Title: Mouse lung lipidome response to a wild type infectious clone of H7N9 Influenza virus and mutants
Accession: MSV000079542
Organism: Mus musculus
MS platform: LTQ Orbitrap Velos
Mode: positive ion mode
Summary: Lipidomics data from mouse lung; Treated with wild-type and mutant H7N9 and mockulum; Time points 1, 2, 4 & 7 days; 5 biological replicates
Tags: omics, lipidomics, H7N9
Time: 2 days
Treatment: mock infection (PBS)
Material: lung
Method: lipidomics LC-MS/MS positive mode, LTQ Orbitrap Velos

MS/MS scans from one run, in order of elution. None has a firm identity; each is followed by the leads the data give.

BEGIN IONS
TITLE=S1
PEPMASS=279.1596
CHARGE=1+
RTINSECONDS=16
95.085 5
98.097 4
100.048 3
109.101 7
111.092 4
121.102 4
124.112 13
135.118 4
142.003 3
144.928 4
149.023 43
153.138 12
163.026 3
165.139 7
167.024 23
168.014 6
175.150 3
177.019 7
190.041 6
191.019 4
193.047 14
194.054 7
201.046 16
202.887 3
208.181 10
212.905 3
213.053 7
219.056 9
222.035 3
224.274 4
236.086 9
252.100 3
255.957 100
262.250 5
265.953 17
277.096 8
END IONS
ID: The ion is C16H23O4+. A better scan would help confirm this.

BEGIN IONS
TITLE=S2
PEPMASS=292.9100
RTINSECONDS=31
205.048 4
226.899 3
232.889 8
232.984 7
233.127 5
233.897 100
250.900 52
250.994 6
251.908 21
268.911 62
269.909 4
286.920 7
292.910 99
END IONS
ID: Likely inorganic or metal-containing ion.

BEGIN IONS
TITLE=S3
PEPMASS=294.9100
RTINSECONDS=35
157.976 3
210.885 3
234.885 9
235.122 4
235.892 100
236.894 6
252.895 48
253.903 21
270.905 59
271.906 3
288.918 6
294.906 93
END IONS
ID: Likely inorganic or metal-containing ion.

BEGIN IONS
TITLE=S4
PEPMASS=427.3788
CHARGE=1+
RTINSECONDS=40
95.045 4
101.060 46 C5H9O2+
111.044 100 C6H7O2+
115.845 4
118.957 4
129.055 63 C6H9O3+
147.066 10 C6H11O4+
151.935 4
238.286 4
366.841 14
367.920 4
384.856 6
END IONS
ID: C26H51O4+; most likely C26H50O4 as [M+H]+. No structure assigned.
Ranked candidates for C26H50O4 [M+H]+: bis(8-methylnonyl) hexanedioate, CC(C)CCCCCCCOC(=O)CCCCC(=O)OCCCCCCCC(C)C: 21%; didecyl hexanedioate, CCCCCCCCCCOC(=O)CCCCC(=O)OCCCCCCCCCC: 8%; bis(5-methyl-2-propan-2-ylhexyl) hexanedioate, CC(C)CCC(COC(=O)CCCCC(=O)OCC(CCC(C)C)C(C)C)C(C)C: 3%; not listed: 68%

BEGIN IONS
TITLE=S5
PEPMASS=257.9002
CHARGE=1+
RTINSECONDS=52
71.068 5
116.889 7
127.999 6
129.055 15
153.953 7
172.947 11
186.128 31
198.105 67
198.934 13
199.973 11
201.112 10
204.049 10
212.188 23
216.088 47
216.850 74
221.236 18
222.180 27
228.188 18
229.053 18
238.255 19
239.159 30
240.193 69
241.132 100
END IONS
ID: Likely inorganic or metal-containing ion. A better scan would help confirm this.

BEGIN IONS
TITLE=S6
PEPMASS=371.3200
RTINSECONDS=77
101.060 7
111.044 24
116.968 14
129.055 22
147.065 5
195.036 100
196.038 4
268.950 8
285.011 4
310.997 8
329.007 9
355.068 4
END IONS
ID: Fragments with one fitting formula: 129.055 C6H9O3+, 111.044 C6H7O2+, 101.060 C5H9O2+. Formula: undetermined. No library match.

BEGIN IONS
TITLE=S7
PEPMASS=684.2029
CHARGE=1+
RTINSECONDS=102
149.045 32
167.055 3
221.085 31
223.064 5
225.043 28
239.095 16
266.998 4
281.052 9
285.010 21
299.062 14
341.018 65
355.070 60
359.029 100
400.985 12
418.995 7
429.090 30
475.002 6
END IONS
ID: Likely siloxane background ion.

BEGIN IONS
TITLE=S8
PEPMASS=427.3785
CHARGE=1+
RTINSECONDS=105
101.060 50 C5H9O2+
104.969 4
111.044 100 C6H7O2+
129.055 65 C6H9O3+
147.065 7 C6H11O4+
147.076 3
256.032 4
269.211 6 C16H29O3+
288.051 4
320.127 4
359.806 4
360.854 4
END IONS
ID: C26H51O4+; most likely C26H50O4 as [M+H]+. No structure assigned.
Ranked candidates for C26H50O4 [M+H]+: bis(8-methylnonyl) hexanedioate, CC(C)CCCCCCCOC(=O)CCCCC(=O)OCCCCCCCC(C)C: 21%; didecyl hexanedioate, CCCCCCCCCCOC(=O)CCCCC(=O)OCCCCCCCCCC: 8%; bis(5-methyl-2-propan-2-ylhexyl) hexanedioate, CC(C)CCC(COC(=O)CCCCC(=O)OCC(CCC(C)C)C(C)C)C(C)C: 3%; not listed: 68%

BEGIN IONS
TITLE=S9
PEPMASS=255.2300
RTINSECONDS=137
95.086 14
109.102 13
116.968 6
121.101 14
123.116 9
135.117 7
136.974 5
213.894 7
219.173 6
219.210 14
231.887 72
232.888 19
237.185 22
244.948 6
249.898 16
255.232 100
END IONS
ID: Mass differences fit 2 H2O to 219.210. Fragments with one fitting formula: 95.086 C7H11+. Formula: undetermined. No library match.

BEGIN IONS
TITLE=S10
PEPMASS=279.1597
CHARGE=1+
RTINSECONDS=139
93.957 6
112.879 6
112.934 5
131.919 8
149.023 100 C8H5O3+
188.156 7
201.046 13
209.143 8
219.056 8
234.858 7
243.209 8
261.219 7
263.956 7
END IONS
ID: Ion formula probably C16H23O4+.

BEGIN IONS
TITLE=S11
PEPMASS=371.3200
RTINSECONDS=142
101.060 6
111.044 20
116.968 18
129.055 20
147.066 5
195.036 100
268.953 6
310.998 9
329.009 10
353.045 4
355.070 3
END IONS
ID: Fragments with one fitting formula: 147.066 C6H11O4+, 129.055 C6H9O3+, 111.044 C6H7O2+, 101.060 C5H9O2+. Formula: undetermined. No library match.

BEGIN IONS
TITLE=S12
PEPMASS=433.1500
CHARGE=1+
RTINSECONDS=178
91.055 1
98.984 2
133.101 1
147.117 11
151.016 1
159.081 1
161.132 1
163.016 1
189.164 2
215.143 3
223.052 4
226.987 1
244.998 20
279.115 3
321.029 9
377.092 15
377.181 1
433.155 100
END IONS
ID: Fragments with one fitting formula: 161.132 C12H17+, 147.117 C11H15+. Formula: undetermined. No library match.

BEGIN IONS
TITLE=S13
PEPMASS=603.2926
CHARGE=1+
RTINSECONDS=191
95.086 34 C7H11+
97.101 8 C7H13+
98.984 20 H4O4P+
105.070 7 C8H9+
107.086 12 C8H11+
109.101 17 C8H13+
116.070 12
119.086 15 C9H11+
121.101 22 C9H13+
123.117 15 C9H15+
131.085 7
133.101 19 C10H13+
135.117 14 C10H15+
145.101 6 C11H13+
147.117 12 C11H15+
155.010 98 C3H8O5P+
157.101 5 C12H13+
159.118 6 C12H15+
161.133 17 C12H17+
163.147 7
171.117 10 C13H15+
175.148 17 C13H19+
177.164 8 C13H21+
185.133 15 C14H17+
187.149 8 C14H19+
189.164 24 C14H21+
199.148 12 C15H19+
203.179 19 C15H23+
212.789 6
245.225 7
259.243 18 C19H31+
269.227 66 C20H29+
280.263 10
287.237 100 C20H31O+
356.886 6
361.275 13 C23H37O3+
END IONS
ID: Ion formula probably C29H48O11P+.

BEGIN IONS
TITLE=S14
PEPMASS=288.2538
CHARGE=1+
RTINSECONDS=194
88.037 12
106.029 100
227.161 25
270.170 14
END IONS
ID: Ion formula probably C16H34NO3+.

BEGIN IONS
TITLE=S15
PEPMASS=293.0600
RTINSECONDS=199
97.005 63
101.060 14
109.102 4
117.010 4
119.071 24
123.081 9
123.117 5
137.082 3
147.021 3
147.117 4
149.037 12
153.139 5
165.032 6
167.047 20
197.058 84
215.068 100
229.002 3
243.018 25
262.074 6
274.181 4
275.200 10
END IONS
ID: Fragments with one fitting formula: 123.081 C8H11O+, 101.060 C5H9O2+. Formula: undetermined. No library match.

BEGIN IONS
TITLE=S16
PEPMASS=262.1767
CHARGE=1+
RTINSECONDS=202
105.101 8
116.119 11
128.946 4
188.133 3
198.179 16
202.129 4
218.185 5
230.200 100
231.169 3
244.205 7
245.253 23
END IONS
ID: Ion formula probably C11H24N3O4+. A better scan would help confirm this. Some main peaks are unassigned, so the spectrum may be mixed.
